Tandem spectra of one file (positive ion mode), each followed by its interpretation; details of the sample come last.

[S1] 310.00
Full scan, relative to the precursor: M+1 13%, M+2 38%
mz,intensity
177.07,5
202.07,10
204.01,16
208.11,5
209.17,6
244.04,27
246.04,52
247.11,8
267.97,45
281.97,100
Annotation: Likely inorganic or metal-containing ion. A better scan would help confirm this. (p = 0.78). Elutes at 6.1 min. CE 35.

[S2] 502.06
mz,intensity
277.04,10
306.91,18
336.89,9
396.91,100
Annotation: Likely inorganic or metal-containing ion. (p = 0.80). Elutes at 6.8 min. CE 35.

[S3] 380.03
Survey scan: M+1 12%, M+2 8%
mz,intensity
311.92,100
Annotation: Likely inorganic or metal-containing ion. A better scan would help confirm this. (p = 0.78). Elutes at 8.2 min. CE 35.

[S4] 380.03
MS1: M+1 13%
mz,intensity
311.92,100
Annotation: Likely inorganic or metal-containing ion. A better scan would help confirm this. (p = 0.78). Elutes at 9.0 min. CE 35.

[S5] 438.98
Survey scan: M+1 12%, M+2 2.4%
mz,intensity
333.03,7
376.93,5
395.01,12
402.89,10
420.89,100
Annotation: Likely inorganic or metal-containing ion. (p = 0.80). Elutes at 9.4 min. CE 35.

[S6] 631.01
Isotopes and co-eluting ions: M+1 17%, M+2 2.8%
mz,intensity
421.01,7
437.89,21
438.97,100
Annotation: Likely inorganic or metal-containing ion. (p = 0.65). Elutes at 9.4 min. CE 35.

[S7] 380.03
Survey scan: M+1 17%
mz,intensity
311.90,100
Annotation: Likely inorganic or metal-containing ion. A better scan would help confirm this. (p = 0.78). Elutes at 9.9 min. CE 35.

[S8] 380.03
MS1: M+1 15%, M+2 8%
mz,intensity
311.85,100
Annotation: Likely inorganic or metal-containing ion. A better scan would help confirm this. (p = 0.78). Elutes at 10.6 min. CE 35.

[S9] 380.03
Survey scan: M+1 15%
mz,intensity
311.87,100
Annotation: Likely inorganic or metal-containing ion. A better scan would help confirm this. (p = 0.78). Elutes at 11.7 min. CE 35.

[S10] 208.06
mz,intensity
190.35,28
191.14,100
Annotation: Best ion formula, uncertain: C10H11ClN3+. A better scan would help confirm this. Elutes at 12.0 min. CE 35.

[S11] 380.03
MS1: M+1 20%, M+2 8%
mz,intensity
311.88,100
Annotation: Likely inorganic or metal-containing ion. A better scan would help confirm this. (p = 0.78). Elutes at 12.0 min. CE 35.

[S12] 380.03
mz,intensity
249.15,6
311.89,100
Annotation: Likely inorganic or metal-containing ion. A better scan would help confirm this. (p = 0.78). Elutes at 12.8 min. CE 35.

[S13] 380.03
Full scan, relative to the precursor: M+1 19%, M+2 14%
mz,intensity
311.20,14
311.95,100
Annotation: Likely inorganic or metal-containing ion. (p = 0.80). Elutes at 13.5 min. CE 35.

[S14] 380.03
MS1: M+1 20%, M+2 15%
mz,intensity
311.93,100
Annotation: Likely inorganic or metal-containing ion. A better scan would help confirm this. (p = 0.78). Elutes at 14.4 min. CE 35.

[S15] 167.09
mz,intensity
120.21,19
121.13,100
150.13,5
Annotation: Best ion formula, uncertain: C9H12NO2+. What was isolated is the M+1 isotope of that ion. Elutes at 14.9 min. CE 35.

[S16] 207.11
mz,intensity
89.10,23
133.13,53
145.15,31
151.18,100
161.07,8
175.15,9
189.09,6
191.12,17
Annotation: Best ion formula, uncertain: C11H15N2O2+. Another ion of the same compound would help confirm this. Elutes at 15.0 min. CE 35.

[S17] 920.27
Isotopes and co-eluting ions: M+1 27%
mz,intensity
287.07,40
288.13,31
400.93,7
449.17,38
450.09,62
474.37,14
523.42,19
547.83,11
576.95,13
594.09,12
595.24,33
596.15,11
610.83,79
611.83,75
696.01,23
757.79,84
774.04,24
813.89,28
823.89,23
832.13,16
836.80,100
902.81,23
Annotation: Best ion formula, uncertain: C39H51O25+. What was isolated is the M+1 isotope of that ion. Elutes at 15.9 min. CE 35.

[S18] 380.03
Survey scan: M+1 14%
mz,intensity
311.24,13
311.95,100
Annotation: Likely inorganic or metal-containing ion. A better scan would help confirm this. (p = 0.78). Elutes at 16.2 min. CE 35.

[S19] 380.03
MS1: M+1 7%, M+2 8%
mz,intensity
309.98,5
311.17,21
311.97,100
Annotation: Likely inorganic or metal-containing ion. A better scan would help confirm this. (p = 0.78). Elutes at 16.6 min. CE 35.

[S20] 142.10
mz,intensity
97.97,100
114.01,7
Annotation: Ion formula C6H12N3O+; adduct and structure open. A better scan would help confirm this. Elutes at 16.8 min. CE 35.

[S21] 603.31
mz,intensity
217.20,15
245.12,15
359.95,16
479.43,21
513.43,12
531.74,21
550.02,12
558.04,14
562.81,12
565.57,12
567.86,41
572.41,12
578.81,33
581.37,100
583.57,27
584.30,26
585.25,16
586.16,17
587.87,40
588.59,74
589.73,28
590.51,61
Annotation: Likely multiply charged ion. Another ion of the same compound would help confirm this. (p = 0.90) The spectrum may be mixed. Elutes at 17.2 min. CE 35.

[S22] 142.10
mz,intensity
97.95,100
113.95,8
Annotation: Best ion formula, uncertain: C6H12N3O+. A better scan would help confirm this. Elutes at 17.3 min. CE 35.

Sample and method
Listed for the study as a whole: Allium tuberosum, Allium fistulosum x Allium tuberosum, Allium fistulosum, blank sample
Acquired on: LTQ-FT (Thermo Fisher Scientific)
Sample metadata: organism: Allium tuberosum; tissue: leaf; cultivar: Kinumidori
Study: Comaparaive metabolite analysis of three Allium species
